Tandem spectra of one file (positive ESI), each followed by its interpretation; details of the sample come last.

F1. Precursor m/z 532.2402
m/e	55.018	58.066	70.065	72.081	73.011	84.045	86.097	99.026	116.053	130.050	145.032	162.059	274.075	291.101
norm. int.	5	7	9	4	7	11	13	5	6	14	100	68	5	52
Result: Tentative composition C23H35N5NaO8+. This ion alone may not settle the call. RT 190 s.

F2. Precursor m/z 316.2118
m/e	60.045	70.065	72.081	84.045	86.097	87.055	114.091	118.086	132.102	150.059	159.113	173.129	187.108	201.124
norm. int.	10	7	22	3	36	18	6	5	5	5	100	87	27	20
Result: Ion formula C16H30NO5+; adduct and structure open. A better scan would help confirm this. Much of the strong signal is not assigned to this ion. RT 191 s.

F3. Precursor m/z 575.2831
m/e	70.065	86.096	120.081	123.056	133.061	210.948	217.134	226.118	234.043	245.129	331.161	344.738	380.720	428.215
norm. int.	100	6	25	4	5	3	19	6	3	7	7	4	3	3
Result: [M+H]+ of C27H38N6O8; probably NC(=O)CCC(NC(=O)C1CCCN1C(=O)C1CCCN1C(=O)C(N)Cc1ccccc1)C(=O)NC(CO)C(=O)O or a near isomer. Class: Polypeptides. (p = 0.72). RT 192 s.
Ranked candidates for C27H38N6O8 [M+H]+: NC(=O)CCC(NC(=O)C1CCCN1C(=O)C1CCCN1C(=O)C(N)Cc1ccccc1)C(=O)NC(CO)C(=O)O, p=72%; not listed, p=28%
Peak formulas, by exact mass: 331.161: C13H23N4O6+; 245.129: C14H17N2O2+; 226.118: C10H16N3O3+; 217.134: C13H17N2O+; 133.061: C4H9N2O3+; 120.081: C8H10N+; 86.096: C5H12N+; 70.065: C4H8N+

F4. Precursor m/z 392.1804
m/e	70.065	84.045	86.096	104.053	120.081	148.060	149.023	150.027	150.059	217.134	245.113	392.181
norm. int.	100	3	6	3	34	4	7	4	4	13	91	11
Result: Ion C19H26N3O6+, likely [M+H]+ of C19H25N3O6; structure open. (p = 0.77). RT 196 s.
Ranked candidates for C19H25N3O6 [M+H]+: Pro-Phe-Glu, O=C(O)CCC(NC(=O)C(Cc1ccccc1)NC(=O)C1CCCN1)C(=O)O, p=9%; Pro-Glu-Phe, O=C(O)CCC(NC(=O)C1CCCN1)C(=O)NC(Cc1ccccc1)C(=O)O, p=9%; COC(=O)C(CC(=O)O)NC(=O)C1CCCN1C(=O)C(N)Cc1ccccc1 (in silico), p=3%; not listed, p=79%
Peak formulas, by exact mass: 392.181: C19H26N3O6+ precursor; 245.113: C10H17N2O5+; 217.134: C13H17N2O+; 149.023: C8H5O3+; 148.060: C5H10NO4+; 120.081: C8H10N+; 86.096: C5H12N+; 70.065: C4H8N+

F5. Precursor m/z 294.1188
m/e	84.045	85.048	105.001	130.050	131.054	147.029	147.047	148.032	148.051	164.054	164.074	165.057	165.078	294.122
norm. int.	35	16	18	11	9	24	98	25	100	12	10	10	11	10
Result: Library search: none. Formula: undetermined. Fragments with one fitting formula: 130.050 C5H8NO3+, 84.045 C4H6NO+. Commonly read as 84.045 (glutamate or glutamine fragment), though other structures fit. RT 197 s.

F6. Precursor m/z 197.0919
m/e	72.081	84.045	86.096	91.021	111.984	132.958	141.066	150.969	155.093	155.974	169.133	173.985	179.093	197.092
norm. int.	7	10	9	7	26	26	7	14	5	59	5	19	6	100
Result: Tentative composition C9H13N2O3+. The call may need more than this one scan. Much of the strong signal is not assigned to this ion. RT 198 s.

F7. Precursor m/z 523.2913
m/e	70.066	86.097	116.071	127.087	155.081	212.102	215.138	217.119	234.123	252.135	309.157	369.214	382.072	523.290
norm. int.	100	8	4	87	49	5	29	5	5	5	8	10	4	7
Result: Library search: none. Formula: undetermined. Fragments with one fitting formula: 155.081 C7H11N2O2+, 127.087 C6H11N2O+, 86.097 C5H12N+, 70.066 C4H8N+. Commonly read as 70.066 (proline immonium), though other structures fit. RT 198 s.

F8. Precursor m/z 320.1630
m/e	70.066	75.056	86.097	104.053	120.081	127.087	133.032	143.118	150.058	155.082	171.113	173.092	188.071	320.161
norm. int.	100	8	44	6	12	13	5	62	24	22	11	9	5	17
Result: Ion C16H22N3O4+, likely [M+H]+ of C16H21N3O4; structure open. (p = 0.71). RT 199 s.
Ranked candidates for C16H21N3O4 [M+H]+: Pro-Gly-Phe, O=C(CNC(=O)C1CCCN1)NC(Cc1ccccc1)C(=O)O, p=14%; Phe-Pro-Gly, NC(Cc1ccccc1)C(=O)N1CCCC1C(=O)NCC(=O)O, p=8%; Gly-Pro-Phe, NCC(=O)N1CCCC1C(=O)NC(Cc1ccccc1)C(=O)O, p=6%; not listed, p=72%
Peak formulas, by exact mass: 320.161: C16H22N3O4+ precursor; 188.071: C11H10NO2+; 173.092: C7H13N2O3+; 171.113: C8H15N2O2+; 155.082: C7H11N2O2+; 143.118: C7H15N2O+; 127.087: C6H11N2O+; 120.081: C8H10N+; 86.097: C5H12N+; 75.056: C2H7N2O+; 70.066: C4H8N+

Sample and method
Organism: Bacteroides thetaiotaomicron
MS platform: Q Exactive
Preparation in this study: Anaerobic culture, C18 SPE extraction, methanol-water (1:1); reverse phase C18 LC-MS/MS on Q Exactive, positive electrospray ionization; amitriptyline internal standard.
Extract: C18 SPE, methanol-water (1:1)
Treatment: Onions extract
Medium: PSB
Method: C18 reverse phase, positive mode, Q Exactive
Time: 72 h
Strain: VPI-5482
Title: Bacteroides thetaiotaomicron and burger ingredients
